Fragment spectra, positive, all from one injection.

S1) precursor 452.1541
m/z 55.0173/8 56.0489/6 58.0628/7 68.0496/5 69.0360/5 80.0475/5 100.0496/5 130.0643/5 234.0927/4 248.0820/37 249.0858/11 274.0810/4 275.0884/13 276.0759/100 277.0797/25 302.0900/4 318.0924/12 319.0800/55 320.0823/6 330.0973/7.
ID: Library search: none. No formula scored well. By mass alone: 56.0489 C3H6N+, 55.0173 C3H3O+. RT 79 s.

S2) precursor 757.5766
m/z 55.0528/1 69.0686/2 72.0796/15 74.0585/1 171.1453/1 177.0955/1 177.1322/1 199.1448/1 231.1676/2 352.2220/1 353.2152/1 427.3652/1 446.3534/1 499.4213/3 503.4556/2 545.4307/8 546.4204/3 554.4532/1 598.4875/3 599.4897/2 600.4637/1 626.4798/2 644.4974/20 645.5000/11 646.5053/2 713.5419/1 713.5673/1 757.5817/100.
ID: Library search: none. Tentative formulas, best first: C44H77N4O6+, score 0.11. By mass alone: 74.0585 C3H8NO+, 72.0796 C4H10N+, 69.0686 C5H9+, 55.0528 C4H7+. RT 202 s.

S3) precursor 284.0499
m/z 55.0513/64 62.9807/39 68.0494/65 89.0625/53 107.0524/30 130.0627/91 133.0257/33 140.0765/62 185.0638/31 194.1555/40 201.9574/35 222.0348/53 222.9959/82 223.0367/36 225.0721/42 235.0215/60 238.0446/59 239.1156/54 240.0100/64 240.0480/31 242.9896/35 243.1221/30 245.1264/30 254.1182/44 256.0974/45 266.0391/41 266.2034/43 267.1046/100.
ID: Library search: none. No formula scored well. Losses from the precursor: H2O to 266.0391, CH2O2 to 238.0446. By mass alone: 68.0494 C4H6N+. RT 88 s.

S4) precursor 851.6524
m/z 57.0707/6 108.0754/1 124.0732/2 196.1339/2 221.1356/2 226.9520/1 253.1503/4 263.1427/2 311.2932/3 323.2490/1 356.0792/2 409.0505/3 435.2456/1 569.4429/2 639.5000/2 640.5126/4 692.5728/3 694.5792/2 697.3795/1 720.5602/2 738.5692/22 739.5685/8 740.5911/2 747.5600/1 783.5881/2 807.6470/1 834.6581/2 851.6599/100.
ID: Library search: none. No formula scored well. By mass alone: 57.0707 C4H9+. RT 220 s.

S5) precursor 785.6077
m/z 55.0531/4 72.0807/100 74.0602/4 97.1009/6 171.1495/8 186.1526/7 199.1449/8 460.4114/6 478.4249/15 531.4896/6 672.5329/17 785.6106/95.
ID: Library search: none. No formula scored well. By mass alone: 97.1009 C7H13+, 72.0807 C4H10N+. RT 215 s.

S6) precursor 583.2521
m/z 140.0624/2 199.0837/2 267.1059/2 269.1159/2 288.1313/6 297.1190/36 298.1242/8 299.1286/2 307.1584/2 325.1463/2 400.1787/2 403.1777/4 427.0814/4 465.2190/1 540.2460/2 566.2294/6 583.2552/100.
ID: Tentative composition C33H35N4O6+. RT 113 s.
Possible structures for C33H34N4O6 [M+H]+ (probability): C=CC1=C(C)C(=O)NC1=Cc1[nH]c(Cc2[nH]c3c(c2CCC(=O)O)C(C)C2=C(C=C)C(=O)NC2=C3)c(CCC(=O)O)c1C: 7%; COc1cn2c(c(Cc3c4n(cc(OC)c3=O)-c3c(ccnc3CC(C)C)C4O)c1=O)C(=O)c1ccnc(CC(C)C)c1-2 (in silico): 4%; something else: 89%

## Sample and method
Organism or sample type: Antarctic bacteria
Acquired on: Agilent QTOF
Preparation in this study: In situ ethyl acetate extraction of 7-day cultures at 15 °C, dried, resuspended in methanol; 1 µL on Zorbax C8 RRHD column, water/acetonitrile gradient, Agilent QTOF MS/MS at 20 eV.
Medium: R2YE
Treatment: sodium nitroprusside (SNP)
Project: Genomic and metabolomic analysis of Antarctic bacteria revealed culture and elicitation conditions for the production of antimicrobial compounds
